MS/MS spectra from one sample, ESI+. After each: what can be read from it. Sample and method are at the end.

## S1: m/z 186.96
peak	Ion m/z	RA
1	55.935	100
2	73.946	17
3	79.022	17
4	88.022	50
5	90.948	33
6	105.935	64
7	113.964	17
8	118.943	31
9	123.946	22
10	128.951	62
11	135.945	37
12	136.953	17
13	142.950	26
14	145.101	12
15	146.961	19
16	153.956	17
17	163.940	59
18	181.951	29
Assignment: Likely inorganic or metal-containing ion. RT 4.1 min.

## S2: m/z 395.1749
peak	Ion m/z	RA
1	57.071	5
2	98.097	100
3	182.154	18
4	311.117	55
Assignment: Low-mass fragments fit 98.097 C6H12N+. RT 4.1 min.

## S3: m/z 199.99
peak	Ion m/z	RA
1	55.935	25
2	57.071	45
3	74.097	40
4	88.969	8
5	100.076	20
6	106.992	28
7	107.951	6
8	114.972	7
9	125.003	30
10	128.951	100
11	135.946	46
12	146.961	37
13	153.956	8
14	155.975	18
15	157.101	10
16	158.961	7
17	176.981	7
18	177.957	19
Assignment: Reads as iron adduct ion (FeC4H13O3Cl+). RT 4.1 min.

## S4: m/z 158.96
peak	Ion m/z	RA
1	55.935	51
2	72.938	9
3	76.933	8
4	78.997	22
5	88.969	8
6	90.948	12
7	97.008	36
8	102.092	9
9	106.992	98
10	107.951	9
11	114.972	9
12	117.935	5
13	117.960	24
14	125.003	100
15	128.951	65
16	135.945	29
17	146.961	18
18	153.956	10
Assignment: Reads as calcium adduct ion (CaC4H2NO2Na+). RT 4.1 min.

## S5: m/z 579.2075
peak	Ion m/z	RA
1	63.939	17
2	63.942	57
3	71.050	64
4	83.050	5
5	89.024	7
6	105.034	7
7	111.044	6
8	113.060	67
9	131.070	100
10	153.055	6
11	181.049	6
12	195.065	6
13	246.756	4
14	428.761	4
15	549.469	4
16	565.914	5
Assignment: Low-mass fragments fit 153.055 C8H9O3+, 131.070 C6H11O3+, 113.060 C6H9O2+, 111.044 C6H7O2+, 89.024 C3H5O3+, 71.050 C4H7O+. RT 4.1 min.

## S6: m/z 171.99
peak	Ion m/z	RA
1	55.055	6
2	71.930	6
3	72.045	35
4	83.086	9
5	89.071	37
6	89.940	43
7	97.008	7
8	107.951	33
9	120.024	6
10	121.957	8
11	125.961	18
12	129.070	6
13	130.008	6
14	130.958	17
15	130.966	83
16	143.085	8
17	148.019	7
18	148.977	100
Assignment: Likely inorganic or metal-containing ion. RT 4.1 min.

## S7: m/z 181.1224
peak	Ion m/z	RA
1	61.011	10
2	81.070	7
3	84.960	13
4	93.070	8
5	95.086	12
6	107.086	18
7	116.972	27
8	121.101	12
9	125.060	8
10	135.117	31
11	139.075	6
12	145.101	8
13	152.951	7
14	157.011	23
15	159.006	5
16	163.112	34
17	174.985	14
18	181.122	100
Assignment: Low-mass fragments fit 135.117 C10H15+, 125.060 C7H9O2+, 107.086 C8H11+, 95.086 C7H11+, 93.070 C7H9+, 81.070 C6H9+. RT 4.1 min.

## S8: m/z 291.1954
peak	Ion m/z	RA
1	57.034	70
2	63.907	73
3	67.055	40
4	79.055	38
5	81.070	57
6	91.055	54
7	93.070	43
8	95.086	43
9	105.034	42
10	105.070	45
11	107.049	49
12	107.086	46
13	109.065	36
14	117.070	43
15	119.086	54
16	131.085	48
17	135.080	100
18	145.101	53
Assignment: Low-mass fragments fit 135.080 C9H11O+, 131.085 C10H11+, 119.086 C9H11+, 117.070 C9H9+, 109.065 C7H9O+, 107.086 C8H11+, 107.049 C7H7O+, 105.070 C8H9+, 95.086 C7H11+, 93.070 C7H9+, 91.055 C7H7+, 81.070 C6H9+, 79.055 C6H7+, 67.055 C5H7+, 57.034 C3H5O+. Often a marker: 91.055 (benzyl or tropylium); isomers are possible. RT 4.1 min.

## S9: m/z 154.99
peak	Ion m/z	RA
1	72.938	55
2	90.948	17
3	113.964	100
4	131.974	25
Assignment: Likely inorganic or metal-containing ion. RT 4.1 min.

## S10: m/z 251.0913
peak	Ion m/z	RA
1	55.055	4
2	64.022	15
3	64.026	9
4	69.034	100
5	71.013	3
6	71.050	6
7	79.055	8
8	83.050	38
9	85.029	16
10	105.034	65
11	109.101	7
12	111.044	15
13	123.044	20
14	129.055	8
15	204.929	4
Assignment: Low-mass fragments fit 129.055 C6H9O3+, 123.044 C7H7O2+, 111.044 C6H7O2+, 109.101 C8H13+, 85.029 C4H5O2+, 83.050 C5H7O+, 79.055 C6H7+, 71.050 C4H7O+, 69.034 C4H5O+. RT 4.1 min.

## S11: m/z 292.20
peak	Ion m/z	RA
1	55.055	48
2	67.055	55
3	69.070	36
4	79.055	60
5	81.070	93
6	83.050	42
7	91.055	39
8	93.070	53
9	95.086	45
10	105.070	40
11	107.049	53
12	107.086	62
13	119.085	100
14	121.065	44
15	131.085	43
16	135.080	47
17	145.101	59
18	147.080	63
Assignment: Low-mass fragments fit 147.080 C10H11O+, 135.080 C9H11O+, 131.085 C10H11+, 121.065 C8H9O+, 119.085 C9H11+, 107.086 C8H11+, 107.049 C7H7O+, 95.086 C7H11+, 93.070 C7H9+, 91.055 C7H7+, 83.050 C5H7O+, 81.070 C6H9+, 79.055 C6H7+, 69.070 C5H9+, 67.055 C5H7+. Often a marker: 91.055 (benzyl or tropylium); isomers are possible. RT 4.1 min.

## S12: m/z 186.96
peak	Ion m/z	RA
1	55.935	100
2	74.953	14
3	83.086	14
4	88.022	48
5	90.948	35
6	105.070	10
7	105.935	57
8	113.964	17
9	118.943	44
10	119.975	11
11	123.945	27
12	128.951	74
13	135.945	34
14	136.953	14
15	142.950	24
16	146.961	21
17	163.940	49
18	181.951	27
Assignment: Likely inorganic or metal-containing ion. RT 4.1 min.

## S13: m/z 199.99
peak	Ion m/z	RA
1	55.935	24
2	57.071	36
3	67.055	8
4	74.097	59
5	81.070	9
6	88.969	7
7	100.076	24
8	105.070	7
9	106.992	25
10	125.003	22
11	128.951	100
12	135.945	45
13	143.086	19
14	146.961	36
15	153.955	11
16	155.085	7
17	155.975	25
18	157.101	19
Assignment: Reads as iron adduct ion (FeC4H13O3Cl+). RT 4.1 min.

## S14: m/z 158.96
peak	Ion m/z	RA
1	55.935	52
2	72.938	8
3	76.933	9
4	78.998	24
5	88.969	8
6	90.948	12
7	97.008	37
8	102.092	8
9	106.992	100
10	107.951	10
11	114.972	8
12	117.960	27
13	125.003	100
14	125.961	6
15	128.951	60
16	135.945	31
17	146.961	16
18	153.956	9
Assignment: Reads as calcium adduct ion (CaC4H2NO2Na+). RT 4.1 min.

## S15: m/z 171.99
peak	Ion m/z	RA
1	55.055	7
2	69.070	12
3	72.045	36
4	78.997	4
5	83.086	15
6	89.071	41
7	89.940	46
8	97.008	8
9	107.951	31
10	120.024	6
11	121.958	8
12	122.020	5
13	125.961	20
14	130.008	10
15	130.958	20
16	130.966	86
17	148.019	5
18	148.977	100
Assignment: Likely inorganic or metal-containing ion. RT 4.1 min.

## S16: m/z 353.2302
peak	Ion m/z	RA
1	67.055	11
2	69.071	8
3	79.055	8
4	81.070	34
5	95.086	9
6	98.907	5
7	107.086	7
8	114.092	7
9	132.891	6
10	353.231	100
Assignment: Low-mass fragments fit 114.092 C6H12NO+, 107.086 C8H11+, 95.086 C7H11+, 81.070 C6H9+, 79.055 C6H7+. RT 4.1 min.

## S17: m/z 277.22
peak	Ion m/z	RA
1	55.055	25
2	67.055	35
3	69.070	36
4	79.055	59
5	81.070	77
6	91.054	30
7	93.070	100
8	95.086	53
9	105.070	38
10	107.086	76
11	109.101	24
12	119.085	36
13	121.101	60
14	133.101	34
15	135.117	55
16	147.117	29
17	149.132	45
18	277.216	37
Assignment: Low-mass fragments fit 69.070 C5H9+, 67.055 C5H7+, 55.055 C4H7+. RT 4.2 min.

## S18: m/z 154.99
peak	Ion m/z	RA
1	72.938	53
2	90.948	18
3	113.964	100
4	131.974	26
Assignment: Likely inorganic or metal-containing ion. RT 4.2 min.

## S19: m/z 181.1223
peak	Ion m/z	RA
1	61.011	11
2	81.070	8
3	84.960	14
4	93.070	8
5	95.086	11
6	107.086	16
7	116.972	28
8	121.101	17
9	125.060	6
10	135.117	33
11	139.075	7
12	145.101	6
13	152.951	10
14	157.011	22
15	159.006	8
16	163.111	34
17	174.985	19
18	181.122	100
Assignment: Low-mass fragments fit 135.117 C10H15+, 125.060 C7H9O2+, 107.086 C8H11+, 95.086 C7H11+, 93.070 C7H9+, 81.070 C6H9+. RT 4.2 min.

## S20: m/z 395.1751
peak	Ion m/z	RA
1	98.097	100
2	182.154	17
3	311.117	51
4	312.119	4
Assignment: Low-mass fragments fit 98.097 C6H12N+. RT 4.2 min.

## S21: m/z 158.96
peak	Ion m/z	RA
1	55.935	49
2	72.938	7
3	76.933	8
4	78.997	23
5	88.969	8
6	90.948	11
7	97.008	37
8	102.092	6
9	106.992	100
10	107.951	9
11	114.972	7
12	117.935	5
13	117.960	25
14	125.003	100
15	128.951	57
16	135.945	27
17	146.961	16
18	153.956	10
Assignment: Reads as calcium adduct ion (CaC4H2NO2Na+). RT 4.2 min.

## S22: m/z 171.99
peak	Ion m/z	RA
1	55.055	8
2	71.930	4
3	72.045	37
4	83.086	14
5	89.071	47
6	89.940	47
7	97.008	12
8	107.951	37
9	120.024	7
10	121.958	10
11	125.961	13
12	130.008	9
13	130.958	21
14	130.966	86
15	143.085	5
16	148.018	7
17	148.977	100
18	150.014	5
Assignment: Likely inorganic or metal-containing ion. RT 4.2 min.

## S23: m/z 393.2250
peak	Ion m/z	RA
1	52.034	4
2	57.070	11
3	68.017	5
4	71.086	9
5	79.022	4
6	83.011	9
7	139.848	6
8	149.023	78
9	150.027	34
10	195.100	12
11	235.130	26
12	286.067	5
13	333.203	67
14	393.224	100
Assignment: Low-mass fragments fit 149.023 C8H5O3+, 71.086 C5H11+, 57.070 C4H9+. Often a marker: 149.023 (phthalate); isomers are possible. RT 4.2 min.

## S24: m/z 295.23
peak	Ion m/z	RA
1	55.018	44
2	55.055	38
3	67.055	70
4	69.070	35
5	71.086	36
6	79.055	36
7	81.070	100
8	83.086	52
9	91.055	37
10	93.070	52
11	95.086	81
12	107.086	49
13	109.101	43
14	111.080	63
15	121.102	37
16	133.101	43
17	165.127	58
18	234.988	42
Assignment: Low-mass fragments fit 95.086 C7H11+, 93.070 C7H9+, 91.055 C7H7+, 83.086 C6H11+, 81.070 C6H9+, 79.055 C6H7+, 71.086 C5H11+, 69.070 C5H9+, 67.055 C5H7+, 55.018 C3H3O+. Often a marker: 91.055 (benzyl or tropylium); isomers are possible. RT 4.2 min.

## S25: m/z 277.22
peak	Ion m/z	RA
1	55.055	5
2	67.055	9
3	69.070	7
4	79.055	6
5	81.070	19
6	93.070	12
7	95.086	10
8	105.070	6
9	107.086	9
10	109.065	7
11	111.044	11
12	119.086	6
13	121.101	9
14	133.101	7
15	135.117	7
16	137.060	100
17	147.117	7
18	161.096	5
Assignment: Low-mass fragments fit 69.070 C5H9+, 67.055 C5H7+. RT 4.2 min.

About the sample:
Sample origin: Euphorbiaceae
Mass spectrometer: Q-Exactive Plus
Preparation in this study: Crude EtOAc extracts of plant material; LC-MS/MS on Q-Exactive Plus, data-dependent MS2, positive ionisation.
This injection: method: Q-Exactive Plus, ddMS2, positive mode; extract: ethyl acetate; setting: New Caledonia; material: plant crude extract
Title: New Caledonian Euphorbiaceae part2
Repository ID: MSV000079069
